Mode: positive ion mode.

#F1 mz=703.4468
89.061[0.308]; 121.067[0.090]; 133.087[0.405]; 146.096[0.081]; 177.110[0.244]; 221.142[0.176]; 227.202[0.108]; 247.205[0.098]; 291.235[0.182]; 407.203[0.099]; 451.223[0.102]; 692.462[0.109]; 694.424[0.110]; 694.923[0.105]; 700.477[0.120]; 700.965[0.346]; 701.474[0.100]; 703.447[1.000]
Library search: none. No confident formula. Fragments with one fitting formula: 146.096 C10H12N+. It comes off at 6.3 min.

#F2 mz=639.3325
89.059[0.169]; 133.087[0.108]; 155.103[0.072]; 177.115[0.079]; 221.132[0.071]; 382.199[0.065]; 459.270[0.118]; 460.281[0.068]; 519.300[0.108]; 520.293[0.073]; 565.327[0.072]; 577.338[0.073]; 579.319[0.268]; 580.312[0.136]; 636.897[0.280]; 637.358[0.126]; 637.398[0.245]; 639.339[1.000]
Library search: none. No confident formula. Precursor loses C6H12O6 to 459.270. Fragments with one fitting formula: 89.059 C4H9O2+. It comes off at 6.4 min.

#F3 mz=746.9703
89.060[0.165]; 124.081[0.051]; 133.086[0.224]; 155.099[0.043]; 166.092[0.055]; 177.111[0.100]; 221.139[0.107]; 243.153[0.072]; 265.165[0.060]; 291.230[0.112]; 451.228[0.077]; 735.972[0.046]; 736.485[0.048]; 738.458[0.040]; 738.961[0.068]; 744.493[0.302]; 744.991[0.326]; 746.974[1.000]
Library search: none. No confident formula. Fragments with one fitting formula: 133.086 C6H13O3+, 89.060 C4H9O2+. It comes off at 6.3 min.

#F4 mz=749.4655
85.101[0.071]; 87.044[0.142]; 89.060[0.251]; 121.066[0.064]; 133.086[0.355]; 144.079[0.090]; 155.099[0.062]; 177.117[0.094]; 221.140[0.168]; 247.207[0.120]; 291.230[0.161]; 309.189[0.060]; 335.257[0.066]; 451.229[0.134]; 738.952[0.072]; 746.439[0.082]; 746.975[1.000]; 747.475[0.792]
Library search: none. No confident formula. Fragments with one fitting formula: 133.086 C6H13O3+, 89.060 C4H9O2+, 87.044 C4H7O2+, 85.101 C6H13+. It comes off at 6.3 min.

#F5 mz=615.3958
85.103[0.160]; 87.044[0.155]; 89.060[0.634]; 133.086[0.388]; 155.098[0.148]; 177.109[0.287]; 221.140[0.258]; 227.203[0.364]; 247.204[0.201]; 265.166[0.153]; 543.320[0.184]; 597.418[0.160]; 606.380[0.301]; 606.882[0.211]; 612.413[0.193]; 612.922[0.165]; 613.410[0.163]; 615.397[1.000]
Ion formula probably C29H59O13+. A better scan would help confirm this. It comes off at 6.3 min.

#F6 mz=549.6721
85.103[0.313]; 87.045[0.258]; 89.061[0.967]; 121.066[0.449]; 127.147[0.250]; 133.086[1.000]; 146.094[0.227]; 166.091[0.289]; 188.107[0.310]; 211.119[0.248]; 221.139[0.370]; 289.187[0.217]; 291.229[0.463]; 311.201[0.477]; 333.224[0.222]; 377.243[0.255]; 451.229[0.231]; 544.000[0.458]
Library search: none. No confident formula. Fragments with one fitting formula: 133.086 C6H13O3+, 127.147 C9H19+, 87.045 C4H7O2+. It comes off at 6.3 min.

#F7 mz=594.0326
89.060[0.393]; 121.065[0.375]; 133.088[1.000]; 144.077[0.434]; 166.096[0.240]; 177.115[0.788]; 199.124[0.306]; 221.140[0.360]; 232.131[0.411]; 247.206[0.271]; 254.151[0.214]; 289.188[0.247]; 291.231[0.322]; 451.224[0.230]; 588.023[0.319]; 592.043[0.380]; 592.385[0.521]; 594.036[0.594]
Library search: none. No confident formula. Fragments with one fitting formula: 121.065 C8H9O+, 89.060 C4H9O2+. It comes off at 6.3 min.

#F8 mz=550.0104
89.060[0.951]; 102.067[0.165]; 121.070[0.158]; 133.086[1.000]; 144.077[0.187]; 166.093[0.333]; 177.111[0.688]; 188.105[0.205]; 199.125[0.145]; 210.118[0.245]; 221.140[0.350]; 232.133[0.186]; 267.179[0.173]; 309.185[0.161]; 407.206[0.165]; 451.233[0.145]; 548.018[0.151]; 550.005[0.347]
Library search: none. No confident formula. Fragments with one fitting formula: 133.086 C6H13O3+, 89.060 C4H9O2+. It comes off at 6.3 min.

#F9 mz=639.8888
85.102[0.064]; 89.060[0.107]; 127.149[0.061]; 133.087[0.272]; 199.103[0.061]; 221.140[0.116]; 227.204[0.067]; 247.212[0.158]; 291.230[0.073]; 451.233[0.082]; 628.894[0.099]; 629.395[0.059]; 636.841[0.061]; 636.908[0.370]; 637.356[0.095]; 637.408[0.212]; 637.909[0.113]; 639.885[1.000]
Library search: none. No confident formula. Fragments with one fitting formula: 89.060 C4H9O2+, 85.102 C6H13+. It comes off at 6.3 min.

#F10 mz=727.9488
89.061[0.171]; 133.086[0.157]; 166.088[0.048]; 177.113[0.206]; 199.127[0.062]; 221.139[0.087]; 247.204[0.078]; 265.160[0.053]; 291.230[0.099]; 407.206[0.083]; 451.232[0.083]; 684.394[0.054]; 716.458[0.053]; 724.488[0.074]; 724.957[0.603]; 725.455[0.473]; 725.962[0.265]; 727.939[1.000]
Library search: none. No confident formula. It comes off at 6.3 min.

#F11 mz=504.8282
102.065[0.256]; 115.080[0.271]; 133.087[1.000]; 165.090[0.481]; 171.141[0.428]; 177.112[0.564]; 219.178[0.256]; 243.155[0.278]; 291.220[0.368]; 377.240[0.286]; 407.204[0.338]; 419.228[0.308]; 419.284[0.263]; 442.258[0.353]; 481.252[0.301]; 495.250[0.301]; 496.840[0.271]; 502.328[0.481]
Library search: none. No confident formula. Fragments with one fitting formula: 102.065 C3H8N3O+. It comes off at 6.4 min.

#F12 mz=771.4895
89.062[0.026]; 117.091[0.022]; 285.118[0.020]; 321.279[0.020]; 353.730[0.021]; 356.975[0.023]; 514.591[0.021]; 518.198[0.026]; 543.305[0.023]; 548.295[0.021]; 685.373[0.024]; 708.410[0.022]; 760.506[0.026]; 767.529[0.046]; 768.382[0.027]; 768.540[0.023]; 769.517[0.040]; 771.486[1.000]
Ion formula probably C39H72NaO13+. A better scan would help confirm this. It comes off at 6.4 min.

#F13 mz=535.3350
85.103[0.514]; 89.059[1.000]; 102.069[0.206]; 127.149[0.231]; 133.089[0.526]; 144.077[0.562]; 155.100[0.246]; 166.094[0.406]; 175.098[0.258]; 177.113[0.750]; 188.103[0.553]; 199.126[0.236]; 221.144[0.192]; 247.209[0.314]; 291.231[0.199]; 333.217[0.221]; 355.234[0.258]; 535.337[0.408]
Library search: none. No confident formula. Fragments with one fitting formula: 127.149 C9H19+, 89.059 C4H9O2+. It comes off at 6.3 min.

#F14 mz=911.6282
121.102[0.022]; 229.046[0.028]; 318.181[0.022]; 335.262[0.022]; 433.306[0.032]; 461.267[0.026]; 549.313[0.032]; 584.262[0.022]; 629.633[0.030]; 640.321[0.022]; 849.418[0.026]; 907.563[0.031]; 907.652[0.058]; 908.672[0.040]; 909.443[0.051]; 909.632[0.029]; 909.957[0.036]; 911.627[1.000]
Ion formula probably C45H92NaO16+. Another ion of the same compound would help confirm this. It comes off at 6.4 min.

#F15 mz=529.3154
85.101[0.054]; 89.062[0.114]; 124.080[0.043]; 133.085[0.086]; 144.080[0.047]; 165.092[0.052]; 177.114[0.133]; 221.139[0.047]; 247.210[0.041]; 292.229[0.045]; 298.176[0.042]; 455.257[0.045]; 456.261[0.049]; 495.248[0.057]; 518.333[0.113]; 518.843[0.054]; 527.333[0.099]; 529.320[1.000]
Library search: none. No confident formula. Fragments with one fitting formula: 165.092 C10H13O2+, 144.080 C10H10N+, 85.101 C6H13+. It comes off at 6.4 min.

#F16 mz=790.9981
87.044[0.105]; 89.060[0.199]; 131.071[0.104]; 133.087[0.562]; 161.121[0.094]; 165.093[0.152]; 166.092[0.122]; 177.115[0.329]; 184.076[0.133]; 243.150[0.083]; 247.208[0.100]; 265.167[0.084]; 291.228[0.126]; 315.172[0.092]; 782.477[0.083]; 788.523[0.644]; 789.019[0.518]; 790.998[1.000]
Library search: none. No confident formula. Fragments with one fitting formula: 133.087 C6H13O3+, 131.071 C6H11O3+, 89.060 C4H9O2+, 87.044 C4H7O2+. It comes off at 6.3 min.

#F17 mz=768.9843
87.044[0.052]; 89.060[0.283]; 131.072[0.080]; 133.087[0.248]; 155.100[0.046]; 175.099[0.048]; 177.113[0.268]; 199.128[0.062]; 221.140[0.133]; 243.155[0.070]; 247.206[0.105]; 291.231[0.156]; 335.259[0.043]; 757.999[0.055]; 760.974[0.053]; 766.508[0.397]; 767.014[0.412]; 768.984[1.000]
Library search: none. No confident formula. Fragments with one fitting formula: 133.087 C6H13O3+, 89.060 C4H9O2+, 87.044 C4H7O2+. It comes off at 6.3 min.

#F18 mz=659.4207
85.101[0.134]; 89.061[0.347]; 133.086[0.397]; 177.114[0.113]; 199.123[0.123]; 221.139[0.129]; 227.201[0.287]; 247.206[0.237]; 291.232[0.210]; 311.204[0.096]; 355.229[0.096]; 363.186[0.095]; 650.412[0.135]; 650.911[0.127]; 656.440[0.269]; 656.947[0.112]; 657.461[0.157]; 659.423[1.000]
Main product ions: 291.232 C19H31O2+, 247.206 C17H27O+, 227.201 C14H27O2+, 221.139 C10H21O5+, 133.086 C6H13O3+, 85.101 C6H13+. Ion formula probably C31H63O14+. It comes off at 6.3 min.

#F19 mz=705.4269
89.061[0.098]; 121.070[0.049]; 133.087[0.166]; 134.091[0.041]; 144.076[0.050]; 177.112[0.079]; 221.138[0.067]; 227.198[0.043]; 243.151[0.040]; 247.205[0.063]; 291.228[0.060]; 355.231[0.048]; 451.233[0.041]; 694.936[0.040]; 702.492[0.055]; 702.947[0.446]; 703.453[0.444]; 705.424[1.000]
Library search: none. No confident formula. Fragments with one fitting formula: 144.076 C5H10N3O2+, 133.087 C6H13O3+. It comes off at 6.3 min.

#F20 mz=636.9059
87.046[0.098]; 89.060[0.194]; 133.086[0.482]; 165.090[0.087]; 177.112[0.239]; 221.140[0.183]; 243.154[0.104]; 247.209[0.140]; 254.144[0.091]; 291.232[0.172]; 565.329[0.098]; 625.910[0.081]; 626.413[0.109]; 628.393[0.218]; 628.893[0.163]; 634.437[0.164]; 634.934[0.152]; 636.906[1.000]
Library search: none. No confident formula. Fragments with one fitting formula: 133.086 C6H13O3+, 89.060 C4H9O2+. It comes off at 6.3 min.

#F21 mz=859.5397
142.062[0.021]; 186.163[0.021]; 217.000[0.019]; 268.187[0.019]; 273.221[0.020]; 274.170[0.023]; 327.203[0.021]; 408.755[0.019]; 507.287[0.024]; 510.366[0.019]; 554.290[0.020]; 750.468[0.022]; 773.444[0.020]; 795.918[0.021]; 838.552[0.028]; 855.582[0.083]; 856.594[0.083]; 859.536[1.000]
Ion formula probably C43H80NaO15+. A better scan would help confirm this. It comes off at 6.4 min.

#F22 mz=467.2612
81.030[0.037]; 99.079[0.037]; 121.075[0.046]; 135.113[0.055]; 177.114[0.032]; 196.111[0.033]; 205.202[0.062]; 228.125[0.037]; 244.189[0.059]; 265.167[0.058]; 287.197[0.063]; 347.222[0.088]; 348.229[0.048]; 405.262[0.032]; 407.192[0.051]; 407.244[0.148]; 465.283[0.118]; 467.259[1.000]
Ion formula probably C23H40NaO8+. A better scan would help confirm this. It comes off at 6.4 min.

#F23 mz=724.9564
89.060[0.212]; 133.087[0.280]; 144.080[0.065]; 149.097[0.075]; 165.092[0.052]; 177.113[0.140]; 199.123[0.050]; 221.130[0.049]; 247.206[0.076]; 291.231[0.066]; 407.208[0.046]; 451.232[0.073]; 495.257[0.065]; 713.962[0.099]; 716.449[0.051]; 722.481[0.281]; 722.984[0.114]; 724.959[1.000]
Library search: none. No confident formula. Fragments with one fitting formula: 165.092 C10H13O2+, 149.097 C10H13O+, 144.080 C10H10N+, 133.087 C6H13O3+, 89.060 C4H9O2+. It comes off at 6.3 min.

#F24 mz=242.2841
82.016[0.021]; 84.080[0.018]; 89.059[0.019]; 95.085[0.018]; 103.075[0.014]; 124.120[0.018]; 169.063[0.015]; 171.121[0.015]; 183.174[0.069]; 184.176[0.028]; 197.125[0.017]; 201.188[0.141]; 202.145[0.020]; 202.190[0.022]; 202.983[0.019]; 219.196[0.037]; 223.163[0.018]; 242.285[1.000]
Ion formula probably C16H36N+. It comes off at 6.3 min.

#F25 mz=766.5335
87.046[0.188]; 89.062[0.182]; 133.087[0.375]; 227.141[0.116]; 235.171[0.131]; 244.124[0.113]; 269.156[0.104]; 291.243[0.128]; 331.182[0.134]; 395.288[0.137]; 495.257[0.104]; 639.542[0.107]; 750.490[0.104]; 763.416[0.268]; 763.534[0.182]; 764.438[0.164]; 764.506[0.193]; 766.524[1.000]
Ion formula probably C39H76NO13+. A better scan would help confirm this. It comes off at 6.4 min.

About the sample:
Organism or sample type: Homo sapiens
Acquired on: maXis
Study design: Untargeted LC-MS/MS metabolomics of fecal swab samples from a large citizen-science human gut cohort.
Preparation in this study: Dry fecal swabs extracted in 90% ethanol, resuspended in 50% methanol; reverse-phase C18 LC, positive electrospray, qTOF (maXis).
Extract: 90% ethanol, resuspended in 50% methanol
Material: feces
Clinical group: unhealthy (not otherwise specified)
Data set: AmericanGut3K dataset
MassIVE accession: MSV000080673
